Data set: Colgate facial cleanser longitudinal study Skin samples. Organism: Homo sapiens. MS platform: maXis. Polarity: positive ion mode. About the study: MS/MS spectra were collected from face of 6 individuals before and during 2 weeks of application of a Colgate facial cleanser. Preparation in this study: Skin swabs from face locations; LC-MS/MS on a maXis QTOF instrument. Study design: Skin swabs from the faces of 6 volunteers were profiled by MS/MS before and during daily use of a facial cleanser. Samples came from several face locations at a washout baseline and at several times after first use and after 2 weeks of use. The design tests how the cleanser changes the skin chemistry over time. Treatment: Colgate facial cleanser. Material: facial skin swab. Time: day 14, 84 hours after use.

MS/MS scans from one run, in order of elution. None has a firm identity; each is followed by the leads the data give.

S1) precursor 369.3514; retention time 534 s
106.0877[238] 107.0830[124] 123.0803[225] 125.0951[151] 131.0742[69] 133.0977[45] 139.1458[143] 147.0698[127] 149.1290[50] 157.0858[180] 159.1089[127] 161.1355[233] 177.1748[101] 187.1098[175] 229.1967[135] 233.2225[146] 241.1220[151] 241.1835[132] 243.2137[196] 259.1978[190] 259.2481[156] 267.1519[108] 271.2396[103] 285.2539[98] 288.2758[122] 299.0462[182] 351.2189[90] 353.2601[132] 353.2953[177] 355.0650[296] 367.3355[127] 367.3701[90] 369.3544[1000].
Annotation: Tentative composition C27H45+. A better scan would help confirm this. Much of the strong signal is not assigned to this ion.

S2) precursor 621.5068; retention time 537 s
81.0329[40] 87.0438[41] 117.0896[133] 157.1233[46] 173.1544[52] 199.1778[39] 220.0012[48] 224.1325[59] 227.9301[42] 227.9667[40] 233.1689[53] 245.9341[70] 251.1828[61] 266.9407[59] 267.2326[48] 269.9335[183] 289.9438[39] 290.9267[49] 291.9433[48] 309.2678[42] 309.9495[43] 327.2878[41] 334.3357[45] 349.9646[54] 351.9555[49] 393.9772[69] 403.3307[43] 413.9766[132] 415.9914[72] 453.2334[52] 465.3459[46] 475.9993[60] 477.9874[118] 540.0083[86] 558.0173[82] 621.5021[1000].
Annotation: Low-mass fragments fit 173.1544 C10H21O2+, 157.1233 C9H17O2+, 87.0438 C4H7O2+.

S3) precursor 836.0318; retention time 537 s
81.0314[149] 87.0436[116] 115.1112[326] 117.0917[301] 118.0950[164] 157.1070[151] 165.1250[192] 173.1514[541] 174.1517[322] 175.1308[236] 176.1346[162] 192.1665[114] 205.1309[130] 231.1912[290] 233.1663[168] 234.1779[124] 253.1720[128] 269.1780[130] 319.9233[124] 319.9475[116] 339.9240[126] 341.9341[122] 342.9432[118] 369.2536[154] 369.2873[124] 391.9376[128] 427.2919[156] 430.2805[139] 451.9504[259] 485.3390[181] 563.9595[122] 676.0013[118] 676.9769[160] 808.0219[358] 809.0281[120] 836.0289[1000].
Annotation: Low-mass fragments fit 117.0917 C6H13O2+, 87.0436 C4H7O2+.

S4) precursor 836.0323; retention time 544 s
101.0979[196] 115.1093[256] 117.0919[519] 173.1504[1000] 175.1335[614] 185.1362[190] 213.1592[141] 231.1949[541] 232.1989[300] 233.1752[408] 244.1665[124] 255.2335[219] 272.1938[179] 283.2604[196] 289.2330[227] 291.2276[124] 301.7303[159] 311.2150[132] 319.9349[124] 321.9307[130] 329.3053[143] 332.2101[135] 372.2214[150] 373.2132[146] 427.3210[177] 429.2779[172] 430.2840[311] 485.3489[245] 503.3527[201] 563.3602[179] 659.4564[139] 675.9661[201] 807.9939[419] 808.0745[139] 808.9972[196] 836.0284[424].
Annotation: Low-mass fragments fit 117.0919 C6H13O2+.

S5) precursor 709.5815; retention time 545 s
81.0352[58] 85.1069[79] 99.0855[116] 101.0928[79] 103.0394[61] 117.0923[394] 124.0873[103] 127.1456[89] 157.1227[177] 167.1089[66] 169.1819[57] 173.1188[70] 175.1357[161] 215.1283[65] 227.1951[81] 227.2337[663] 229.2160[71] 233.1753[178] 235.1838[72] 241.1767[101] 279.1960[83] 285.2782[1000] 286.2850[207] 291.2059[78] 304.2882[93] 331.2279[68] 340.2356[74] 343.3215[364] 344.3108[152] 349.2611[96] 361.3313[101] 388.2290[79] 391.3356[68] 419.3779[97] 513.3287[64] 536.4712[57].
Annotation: Tentative composition C39H81O10+. A better scan would help confirm this.
Candidates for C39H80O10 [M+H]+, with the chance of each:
  CCCCCCCCCCCCOC(C)COC(C)COC(C)COC(C)COC(C)COC(C)COC(C)COC(C)COC(C)CO 0.15
  none of these 0.85
Peak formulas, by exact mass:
  103.0394 = C4H7O3+
  157.1227 = C9H17O2+
  215.1283 = C11H19O4+
  229.2160 = C14H29O2+
  233.1753 = C12H25O4+
  279.1960 = C17H27O3+
  285.2782 = C18H37O2+
  331.2279 = C21H31O3+
  343.3215 = C21H43O3+
  361.3313 = C21H45O4+

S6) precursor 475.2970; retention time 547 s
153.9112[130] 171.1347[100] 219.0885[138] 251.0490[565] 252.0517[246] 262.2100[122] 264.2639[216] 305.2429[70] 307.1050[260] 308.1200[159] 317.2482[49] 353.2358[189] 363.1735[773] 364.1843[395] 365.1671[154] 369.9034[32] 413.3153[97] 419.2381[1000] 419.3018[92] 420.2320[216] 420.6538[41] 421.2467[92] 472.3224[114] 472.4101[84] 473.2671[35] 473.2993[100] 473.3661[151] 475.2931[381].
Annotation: Tentative composition C28H44O4P+.

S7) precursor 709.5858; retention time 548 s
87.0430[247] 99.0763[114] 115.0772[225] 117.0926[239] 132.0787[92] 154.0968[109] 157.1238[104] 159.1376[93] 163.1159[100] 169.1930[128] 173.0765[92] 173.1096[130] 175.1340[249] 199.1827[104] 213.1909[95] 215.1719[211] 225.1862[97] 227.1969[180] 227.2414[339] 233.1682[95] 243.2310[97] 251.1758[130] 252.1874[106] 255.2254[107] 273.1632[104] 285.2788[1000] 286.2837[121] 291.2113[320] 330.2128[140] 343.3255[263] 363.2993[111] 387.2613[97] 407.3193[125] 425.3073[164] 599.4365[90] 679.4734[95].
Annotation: Tentative composition C39H81O10+. A better scan would help confirm this. Much of the strong signal is not assigned to this ion.

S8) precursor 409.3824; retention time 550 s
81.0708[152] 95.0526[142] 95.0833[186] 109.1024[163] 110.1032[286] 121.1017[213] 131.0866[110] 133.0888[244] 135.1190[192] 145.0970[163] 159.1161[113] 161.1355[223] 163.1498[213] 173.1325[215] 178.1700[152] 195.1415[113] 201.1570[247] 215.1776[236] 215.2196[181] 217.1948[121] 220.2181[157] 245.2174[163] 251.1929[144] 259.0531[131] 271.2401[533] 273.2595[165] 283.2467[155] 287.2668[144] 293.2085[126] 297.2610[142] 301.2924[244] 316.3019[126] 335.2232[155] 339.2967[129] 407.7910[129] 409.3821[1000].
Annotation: Tentative composition C30H49+. Much of the strong signal is not assigned to this ion.

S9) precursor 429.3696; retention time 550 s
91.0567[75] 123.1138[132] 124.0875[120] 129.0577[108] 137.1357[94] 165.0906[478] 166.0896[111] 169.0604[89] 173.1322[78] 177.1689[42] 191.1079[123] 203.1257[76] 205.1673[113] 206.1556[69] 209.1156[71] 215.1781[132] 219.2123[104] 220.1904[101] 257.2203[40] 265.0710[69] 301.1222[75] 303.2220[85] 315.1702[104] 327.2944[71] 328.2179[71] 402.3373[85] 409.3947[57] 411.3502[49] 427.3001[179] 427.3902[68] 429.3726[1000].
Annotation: Composition C29H49O2+; not identified further. A better scan would help confirm this.

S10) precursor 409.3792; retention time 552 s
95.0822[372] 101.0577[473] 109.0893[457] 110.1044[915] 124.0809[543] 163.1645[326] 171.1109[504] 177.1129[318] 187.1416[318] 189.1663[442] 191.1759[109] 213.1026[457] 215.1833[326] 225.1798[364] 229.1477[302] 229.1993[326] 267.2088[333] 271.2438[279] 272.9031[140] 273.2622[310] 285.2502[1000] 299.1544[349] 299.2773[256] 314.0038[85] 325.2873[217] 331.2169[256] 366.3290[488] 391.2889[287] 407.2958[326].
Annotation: Tentative composition C30H49+. A better scan would help confirm this.

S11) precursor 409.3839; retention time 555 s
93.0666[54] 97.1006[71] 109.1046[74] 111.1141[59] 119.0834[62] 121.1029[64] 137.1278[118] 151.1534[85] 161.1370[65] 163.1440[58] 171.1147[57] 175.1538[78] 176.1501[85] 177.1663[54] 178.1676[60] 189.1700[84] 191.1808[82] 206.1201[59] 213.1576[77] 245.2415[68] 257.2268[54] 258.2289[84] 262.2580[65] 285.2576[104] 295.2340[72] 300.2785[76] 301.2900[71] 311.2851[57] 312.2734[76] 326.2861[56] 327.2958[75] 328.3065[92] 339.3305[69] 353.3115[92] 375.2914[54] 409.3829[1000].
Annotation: Tentative composition C30H49+. A better scan would help confirm this.

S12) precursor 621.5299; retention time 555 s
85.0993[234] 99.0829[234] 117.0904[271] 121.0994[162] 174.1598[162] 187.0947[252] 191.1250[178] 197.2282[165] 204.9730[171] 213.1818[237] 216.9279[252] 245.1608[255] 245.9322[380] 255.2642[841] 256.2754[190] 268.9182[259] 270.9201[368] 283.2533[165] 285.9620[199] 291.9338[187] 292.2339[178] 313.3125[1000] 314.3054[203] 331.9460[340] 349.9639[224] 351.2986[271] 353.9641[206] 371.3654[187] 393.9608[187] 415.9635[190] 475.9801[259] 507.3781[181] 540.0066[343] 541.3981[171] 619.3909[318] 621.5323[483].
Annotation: Tentative composition C35H73O8+. A better scan would help confirm this.

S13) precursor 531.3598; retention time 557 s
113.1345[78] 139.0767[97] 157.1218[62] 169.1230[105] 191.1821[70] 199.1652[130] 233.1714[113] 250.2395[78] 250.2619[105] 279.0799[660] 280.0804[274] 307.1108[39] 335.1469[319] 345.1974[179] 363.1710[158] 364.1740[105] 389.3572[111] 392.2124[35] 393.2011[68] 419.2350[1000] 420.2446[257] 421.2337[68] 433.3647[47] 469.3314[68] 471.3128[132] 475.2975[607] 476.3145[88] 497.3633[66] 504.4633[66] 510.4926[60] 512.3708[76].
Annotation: Tentative composition C32H52O4P+. A better scan would help confirm this.
Candidates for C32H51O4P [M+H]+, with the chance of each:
  bis(2,4-ditert-butyl-6-methylphenyl) ethyl phosphate, CCOP(=O)(Oc1c(C)cc(C(C)(C)C)cc1C(C)(C)C)Oc1c(C)cc(C(C)(C)C)cc1C(C)(C)C 0.10
  CC(C)(C)c1ccc(OP(=O)(O)Oc2c(C(C)(C)C)cc(C(C)(C)C)cc2C(C)(C)C)c(C(C)(C)C)c1 0.03
  none of these 0.87
Peak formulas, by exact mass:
  363.1710 = C20H28O4P+
  419.2350 = C24H36O4P+
  475.2975 = C28H44O4P+ loss of C4H8

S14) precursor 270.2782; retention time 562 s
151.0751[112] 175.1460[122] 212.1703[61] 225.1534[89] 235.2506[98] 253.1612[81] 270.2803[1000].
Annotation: Tentative composition C17H36NO+. A better scan would help confirm this.

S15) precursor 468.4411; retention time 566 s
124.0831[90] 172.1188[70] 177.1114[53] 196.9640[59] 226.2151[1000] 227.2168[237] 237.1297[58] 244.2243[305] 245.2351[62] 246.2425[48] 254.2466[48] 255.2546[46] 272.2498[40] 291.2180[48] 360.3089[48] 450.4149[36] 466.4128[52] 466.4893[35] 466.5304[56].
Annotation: Tentative composition C29H58NO3+. A better scan would help confirm this.
Peak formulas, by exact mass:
  226.2151 = C14H28NO+
  246.2425 = C14H32NO2+
  254.2466 = C16H32NO+

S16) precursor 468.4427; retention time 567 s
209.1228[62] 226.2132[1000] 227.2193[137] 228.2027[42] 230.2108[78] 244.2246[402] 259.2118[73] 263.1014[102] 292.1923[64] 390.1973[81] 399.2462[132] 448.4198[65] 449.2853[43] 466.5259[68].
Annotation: Tentative composition C29H58NO3+. A better scan would help confirm this. Much of the strong signal is not assigned to this ion.
